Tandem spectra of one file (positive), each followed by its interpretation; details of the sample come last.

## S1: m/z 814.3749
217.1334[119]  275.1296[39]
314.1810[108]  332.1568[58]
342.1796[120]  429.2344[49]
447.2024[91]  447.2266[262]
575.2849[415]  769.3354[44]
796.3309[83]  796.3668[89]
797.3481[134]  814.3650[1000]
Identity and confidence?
Neutral losses: NH3 to 797.3481, H2O to 796.3668. No formula scored well. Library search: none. RT 593 s.

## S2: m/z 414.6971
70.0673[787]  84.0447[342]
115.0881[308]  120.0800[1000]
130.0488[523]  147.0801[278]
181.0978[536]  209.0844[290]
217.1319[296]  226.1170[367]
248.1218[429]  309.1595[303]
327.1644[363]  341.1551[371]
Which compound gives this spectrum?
By mass alone: 84.0447 C4H6NO+. No formula scored well. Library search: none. RT 594 s.

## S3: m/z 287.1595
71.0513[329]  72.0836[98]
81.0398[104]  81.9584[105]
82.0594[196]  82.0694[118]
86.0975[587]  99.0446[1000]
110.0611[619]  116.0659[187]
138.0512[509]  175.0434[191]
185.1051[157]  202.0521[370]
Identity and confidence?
Best ion formula, uncertain: C13H23N2O5+. RT 596 s.
Possible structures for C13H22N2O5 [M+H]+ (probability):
CC(C)CC(NC(=O)CNC(=O)C1CCOC1)C(=O)O: 10%
CC(CN)CCC(=O)N1CCC(C(=O)O)C(C(=O)O)C1: 6%
CCC(C)C(N)C1=NC(C(=O)CC(CO)C(=O)O)CO1: 3%
something else: 81%
Assigned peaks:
86.0975: C5H12N+
99.0446: C5H7O2+
110.0611: C6H8NO+

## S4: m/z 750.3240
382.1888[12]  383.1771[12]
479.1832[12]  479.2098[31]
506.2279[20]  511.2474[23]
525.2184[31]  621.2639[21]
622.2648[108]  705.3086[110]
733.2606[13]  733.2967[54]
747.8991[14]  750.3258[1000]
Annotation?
Neutral losses: NH3 to 733.2967, CH3NO to 705.3086. Ranked ion formulas (unconfirmed): C44H48NO10+, score 0.46. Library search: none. RT 597 s.

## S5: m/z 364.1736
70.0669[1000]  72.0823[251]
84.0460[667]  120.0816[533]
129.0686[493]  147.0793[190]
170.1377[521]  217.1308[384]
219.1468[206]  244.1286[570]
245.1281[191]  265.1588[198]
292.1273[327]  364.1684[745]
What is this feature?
By mass alone: 120.0816 C8H10N+. No formula scored well. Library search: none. RT 598 s.

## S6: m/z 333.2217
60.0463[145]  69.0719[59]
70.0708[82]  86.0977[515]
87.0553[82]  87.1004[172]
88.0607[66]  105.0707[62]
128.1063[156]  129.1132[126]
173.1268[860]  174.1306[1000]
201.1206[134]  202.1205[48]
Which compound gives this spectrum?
Best ion formula, uncertain: C15H30N3O5+. What was isolated is the M+1 isotope of that ion. RT 599 s.

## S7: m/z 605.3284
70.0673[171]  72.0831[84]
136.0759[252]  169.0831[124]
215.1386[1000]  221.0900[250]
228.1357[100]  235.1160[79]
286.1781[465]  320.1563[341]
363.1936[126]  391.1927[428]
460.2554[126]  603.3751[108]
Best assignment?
Best ion formula, uncertain: C29H45N6O8+. RT 599 s.
Assigned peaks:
136.0759: C8H10NO+
215.1386: C10H19N2O3+
235.1160: C6H15N6O4+
320.1563: C11H22N5O6+
391.1927: C14H27N6O7+
460.2554: C23H34N5O5+

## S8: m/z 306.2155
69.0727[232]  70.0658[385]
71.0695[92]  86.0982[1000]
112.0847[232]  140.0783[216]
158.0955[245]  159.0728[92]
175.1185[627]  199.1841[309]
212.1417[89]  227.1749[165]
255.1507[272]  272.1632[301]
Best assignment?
By mass alone: 70.0658 C4H8N+. No formula scored well. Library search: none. RT 599 s.

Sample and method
Source given for the study: vinegar
Mass spectrometer: Agilent 5977B,  TripleTOF5600
This injection: material: commercial vinegar
Study: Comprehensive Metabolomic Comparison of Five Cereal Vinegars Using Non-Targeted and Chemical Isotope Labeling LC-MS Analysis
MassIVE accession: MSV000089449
